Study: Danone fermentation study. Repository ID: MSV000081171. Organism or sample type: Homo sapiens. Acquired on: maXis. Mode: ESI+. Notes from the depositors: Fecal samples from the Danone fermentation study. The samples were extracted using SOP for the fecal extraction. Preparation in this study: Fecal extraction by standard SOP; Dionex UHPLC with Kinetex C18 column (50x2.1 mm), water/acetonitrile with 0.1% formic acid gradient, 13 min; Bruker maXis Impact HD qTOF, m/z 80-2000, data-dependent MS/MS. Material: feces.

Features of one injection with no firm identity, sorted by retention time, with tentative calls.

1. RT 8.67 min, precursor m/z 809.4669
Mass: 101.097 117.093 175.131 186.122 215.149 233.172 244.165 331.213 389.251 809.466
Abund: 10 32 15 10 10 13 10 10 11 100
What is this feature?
Tentative composition C43H69O14+. A better scan would help confirm this.

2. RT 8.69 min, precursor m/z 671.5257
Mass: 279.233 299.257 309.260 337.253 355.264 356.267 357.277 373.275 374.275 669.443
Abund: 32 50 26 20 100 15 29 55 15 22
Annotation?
The ion is C42H71O6+. A better scan would help confirm this.

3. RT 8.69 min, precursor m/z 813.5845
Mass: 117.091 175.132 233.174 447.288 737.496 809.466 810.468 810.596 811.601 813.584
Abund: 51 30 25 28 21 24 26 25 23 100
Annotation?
Small ions: 117.091 C6H13O2+.

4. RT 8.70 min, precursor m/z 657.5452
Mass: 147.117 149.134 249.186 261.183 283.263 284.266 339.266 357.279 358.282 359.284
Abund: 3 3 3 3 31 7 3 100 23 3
ion: - - - - [C18H35O2+] - - [C24H37O2+] - -
Best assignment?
C42H73O5+; most likely C42H72O5 as [M+H]+. No structure assigned. Class: Steroids and steroid derivatives. A better scan would help confirm this. (p = 0.80).
Candidates for C42H72O5 [M+H]+, with the chance of each: CCCCCCCCC=CCCCCCCCC(=O)OC1CCC2(C)C(CCC3C2CC(O)C2(C)C(C(C)CCC(=O)O)CCC32)C1 23%; CCCCCCCCC=CCCCCCCCC(=O)OC1CCC2(C)C(C1)CC(O)C1C2CCC2(C)C(C(C)CCC(=O)O)CCC12 (in silico) 6%; CCCCCCCCC=CCCCCCCCC(=O)OC1CC2CC(O)CCC2(C)C2CCC3(C)C(C(C)CCC(=O)O)CCC3C12 3%; none of these 68%

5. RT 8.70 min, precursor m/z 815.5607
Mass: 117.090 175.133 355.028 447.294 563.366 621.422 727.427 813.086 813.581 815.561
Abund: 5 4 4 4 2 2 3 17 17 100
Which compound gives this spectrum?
Tentative composition C42H82NNaO10P+. What was isolated is the M+1 isotope of that ion.

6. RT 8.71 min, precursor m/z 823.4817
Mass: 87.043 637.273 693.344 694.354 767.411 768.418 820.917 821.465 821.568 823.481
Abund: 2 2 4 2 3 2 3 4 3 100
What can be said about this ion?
Tentative composition C42H72NaO14+. A better scan would help confirm this.

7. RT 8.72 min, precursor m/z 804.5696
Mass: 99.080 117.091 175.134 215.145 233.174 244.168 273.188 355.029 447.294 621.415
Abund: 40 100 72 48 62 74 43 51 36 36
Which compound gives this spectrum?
Small ions: 117.091 C6H13O2+.

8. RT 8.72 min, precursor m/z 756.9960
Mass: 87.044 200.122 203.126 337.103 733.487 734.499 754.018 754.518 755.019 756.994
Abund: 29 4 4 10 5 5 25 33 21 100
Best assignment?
Small ions: 87.044 C4H7O2+.

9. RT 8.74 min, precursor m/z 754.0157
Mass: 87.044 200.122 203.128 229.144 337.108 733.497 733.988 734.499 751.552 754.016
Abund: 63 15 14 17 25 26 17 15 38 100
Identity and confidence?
Small ions: 87.044 C4H7O2+.

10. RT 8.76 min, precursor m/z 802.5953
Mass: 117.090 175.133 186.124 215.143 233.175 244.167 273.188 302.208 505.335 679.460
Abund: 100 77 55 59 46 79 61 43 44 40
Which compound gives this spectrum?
No annotation.

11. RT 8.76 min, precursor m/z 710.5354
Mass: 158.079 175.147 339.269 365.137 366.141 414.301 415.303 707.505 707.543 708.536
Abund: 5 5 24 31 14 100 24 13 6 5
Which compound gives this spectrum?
The ion is C44H72NO6+. A better scan would help confirm this.

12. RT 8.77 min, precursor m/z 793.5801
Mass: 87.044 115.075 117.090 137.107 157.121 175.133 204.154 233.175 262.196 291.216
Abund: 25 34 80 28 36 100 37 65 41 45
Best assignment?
Small ions: 137.107 C8H13N2+, 115.075 C6H11O2+, 87.044 C4H7O2+.

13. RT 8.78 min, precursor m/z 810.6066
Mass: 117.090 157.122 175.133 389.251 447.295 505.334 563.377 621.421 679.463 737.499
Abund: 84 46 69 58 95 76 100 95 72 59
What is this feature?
Small ions: 157.122 C9H17O2+.

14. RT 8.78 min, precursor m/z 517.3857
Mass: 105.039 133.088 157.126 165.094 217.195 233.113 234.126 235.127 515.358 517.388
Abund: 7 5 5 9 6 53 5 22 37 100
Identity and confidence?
Tentative composition C30H54NaO5+. A better scan would help confirm this.

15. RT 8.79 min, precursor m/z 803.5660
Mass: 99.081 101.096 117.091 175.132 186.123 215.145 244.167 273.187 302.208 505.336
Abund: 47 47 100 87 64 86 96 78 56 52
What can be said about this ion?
Small ions: 117.091 C6H13O2+, 101.096 C6H13O+, 99.081 C6H11O+.
